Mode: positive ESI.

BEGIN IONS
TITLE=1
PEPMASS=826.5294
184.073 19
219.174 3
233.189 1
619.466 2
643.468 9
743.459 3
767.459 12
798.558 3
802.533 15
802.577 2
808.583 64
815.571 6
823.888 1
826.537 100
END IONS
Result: Ion formula probably C46H78NNaO8P+. This scan alone may not settle the call. Elutes at 5.6 min.

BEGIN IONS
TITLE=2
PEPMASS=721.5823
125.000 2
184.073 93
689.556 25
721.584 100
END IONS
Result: Likely formula C39H81N2O7P ([M+H]+, ion C39H82N2O7P+). Elutes at 5.6 min.
Fragment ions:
m/z 721.584 C39H82N2O7P+ (precursor)
m/z 689.556 C38H78N2O6P+
m/z 184.073 C5H15NO4P+

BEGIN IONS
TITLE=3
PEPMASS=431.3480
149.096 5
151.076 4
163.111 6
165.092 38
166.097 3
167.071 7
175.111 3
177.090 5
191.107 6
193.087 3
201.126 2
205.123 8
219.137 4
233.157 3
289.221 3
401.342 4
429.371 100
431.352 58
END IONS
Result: Ion formula probably C28H47O3+. This scan alone may not settle the call. Elutes at 5.5 min.

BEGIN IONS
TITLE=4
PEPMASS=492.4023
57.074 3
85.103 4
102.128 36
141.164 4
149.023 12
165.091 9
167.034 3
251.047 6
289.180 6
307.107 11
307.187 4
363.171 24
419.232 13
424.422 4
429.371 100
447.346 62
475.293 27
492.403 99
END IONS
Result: Neutral losses: C2H7N to 447.346. Candidate ion formulas, none certain: C30H54NO4+ 0.65. Under C30H54NO4+: peaks explained: 447.346 C28H47O4+, 429.371 C29H49O2+, 165.091 C10H13O2+, 149.023 C8H5O3+, 102.128 C6H16N+. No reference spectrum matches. Elutes at 5.5 min.

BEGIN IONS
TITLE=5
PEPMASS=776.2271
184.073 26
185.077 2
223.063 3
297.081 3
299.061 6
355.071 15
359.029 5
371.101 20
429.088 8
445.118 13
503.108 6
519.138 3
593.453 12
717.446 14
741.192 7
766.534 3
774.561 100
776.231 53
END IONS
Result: Likely siloxane background ion. This scan alone may not settle the call. Elutes at 5.6 min.

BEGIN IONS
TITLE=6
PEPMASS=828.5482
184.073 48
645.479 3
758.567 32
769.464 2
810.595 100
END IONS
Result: Ion formula probably C48H79NO8P+. Elutes at 5.5 min.

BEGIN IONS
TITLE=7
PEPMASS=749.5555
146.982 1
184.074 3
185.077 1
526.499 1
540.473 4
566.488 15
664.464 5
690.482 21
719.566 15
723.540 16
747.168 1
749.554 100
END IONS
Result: Likely formula C41H79N2O6P ([M+Na]+, ion C41H79N2NaO6P+). Elutes at 5.6 min.
Fragment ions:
m/z 749.554 C41H79N2NaO6P+ (precursor)
m/z 690.482 C38H70NNaO6P+
m/z 540.473 C34H63NNaO2+

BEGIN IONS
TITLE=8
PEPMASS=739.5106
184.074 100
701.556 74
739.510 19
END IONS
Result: Tentatively the lipid SM 34:2;O2 (C39H77N2O6P, [M+K]+). This ion alone may not settle the call. Elutes at 5.4 min.

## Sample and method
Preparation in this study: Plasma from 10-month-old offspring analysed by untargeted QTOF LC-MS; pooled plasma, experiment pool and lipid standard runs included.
Run type: pooled QC
Data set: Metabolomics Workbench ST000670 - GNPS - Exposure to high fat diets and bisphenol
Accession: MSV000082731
